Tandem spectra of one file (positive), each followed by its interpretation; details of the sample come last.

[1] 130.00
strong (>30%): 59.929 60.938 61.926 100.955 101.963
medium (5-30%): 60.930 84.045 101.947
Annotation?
Likely inorganic or metal-containing ion. Estimated probability 0.80. Retention time: 1126 s.

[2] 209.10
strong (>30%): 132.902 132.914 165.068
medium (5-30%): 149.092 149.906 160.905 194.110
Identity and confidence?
Likely inorganic or metal-containing ion. This scan alone may not settle the call. Estimated probability 0.78. Retention time: 1124 s.

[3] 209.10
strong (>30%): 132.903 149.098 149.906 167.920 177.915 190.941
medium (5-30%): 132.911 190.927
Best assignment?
Likely inorganic or metal-containing ion. Estimated probability 0.80. Retention time: 1129 s.

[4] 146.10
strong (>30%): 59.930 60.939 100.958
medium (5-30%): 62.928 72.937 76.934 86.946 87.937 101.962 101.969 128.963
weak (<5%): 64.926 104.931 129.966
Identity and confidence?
Likely inorganic or metal-containing ion. Estimated probability 0.80. Retention time: 1125 s.

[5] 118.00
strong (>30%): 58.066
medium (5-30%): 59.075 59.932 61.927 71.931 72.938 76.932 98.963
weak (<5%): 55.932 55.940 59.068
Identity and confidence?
Likely inorganic or metal-containing ion. This scan alone may not settle the call. Estimated probability 0.78. Retention time: 1126 s.

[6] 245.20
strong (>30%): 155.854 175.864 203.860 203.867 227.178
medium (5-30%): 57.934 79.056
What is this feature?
Likely inorganic or metal-containing ion. This scan alone may not settle the call. Estimated probability 0.78. Retention time: 1124 s.

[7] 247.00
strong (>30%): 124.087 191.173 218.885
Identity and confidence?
Likely inorganic or metal-containing ion. This scan alone may not settle the call. Estimated probability 0.78. Retention time: 1126 s.

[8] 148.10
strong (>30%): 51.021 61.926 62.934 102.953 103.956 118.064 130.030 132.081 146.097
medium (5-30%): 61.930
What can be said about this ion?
Likely inorganic or metal-containing ion. This scan alone may not settle the call. Estimated probability 0.78. Retention time: 1125 s.

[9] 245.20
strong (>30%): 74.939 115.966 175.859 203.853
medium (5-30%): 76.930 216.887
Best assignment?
Likely inorganic or metal-containing ion. This scan alone may not settle the call. Estimated probability 0.78. Retention time: 1126 s.

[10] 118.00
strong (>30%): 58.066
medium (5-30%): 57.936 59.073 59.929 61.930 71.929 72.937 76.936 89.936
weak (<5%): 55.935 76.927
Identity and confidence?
Likely inorganic or metal-containing ion. This scan alone may not settle the call. Estimated probability 0.78. Retention time: 1128 s.

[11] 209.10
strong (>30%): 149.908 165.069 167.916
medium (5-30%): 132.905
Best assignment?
Likely inorganic or metal-containing ion. This scan alone may not settle the call. Estimated probability 0.78. Retention time: 1126 s.

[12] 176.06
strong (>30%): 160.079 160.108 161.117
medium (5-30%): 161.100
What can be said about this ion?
Likely inorganic or metal-containing ion. This scan alone may not settle the call. Estimated probability 0.78. Retention time: 1124 s.

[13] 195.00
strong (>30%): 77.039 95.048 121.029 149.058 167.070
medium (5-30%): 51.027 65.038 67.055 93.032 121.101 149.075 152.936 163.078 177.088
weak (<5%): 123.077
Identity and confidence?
Unknown. Retention time: 1129 s.

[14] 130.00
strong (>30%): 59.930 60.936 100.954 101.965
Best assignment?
Likely inorganic or metal-containing ion. This scan alone may not settle the call. Estimated probability 0.78. Retention time: 1128 s.

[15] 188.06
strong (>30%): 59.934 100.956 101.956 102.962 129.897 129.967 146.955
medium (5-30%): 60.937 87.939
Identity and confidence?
Likely inorganic or metal-containing ion. Estimated probability 0.80. Retention time: 1124 s.

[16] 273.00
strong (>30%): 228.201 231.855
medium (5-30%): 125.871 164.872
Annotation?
Likely inorganic or metal-containing ion. This scan alone may not settle the call. Estimated probability 0.78. Retention time: 1124 s.

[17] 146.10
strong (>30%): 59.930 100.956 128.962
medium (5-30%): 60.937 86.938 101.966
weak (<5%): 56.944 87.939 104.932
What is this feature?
Likely inorganic or metal-containing ion. Estimated probability 0.80. Retention time: 1128 s.

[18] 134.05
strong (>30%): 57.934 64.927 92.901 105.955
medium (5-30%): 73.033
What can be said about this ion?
Likely inorganic or metal-containing ion. This scan alone may not settle the call. Estimated probability 0.78. Retention time: 1127 s.

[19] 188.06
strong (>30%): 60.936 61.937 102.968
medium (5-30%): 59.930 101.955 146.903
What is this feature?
Likely inorganic or metal-containing ion. This scan alone may not settle the call. Estimated probability 0.78. Retention time: 1127 s.

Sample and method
Acquired on: ABI Sciex 5600 TripleTOF
Sample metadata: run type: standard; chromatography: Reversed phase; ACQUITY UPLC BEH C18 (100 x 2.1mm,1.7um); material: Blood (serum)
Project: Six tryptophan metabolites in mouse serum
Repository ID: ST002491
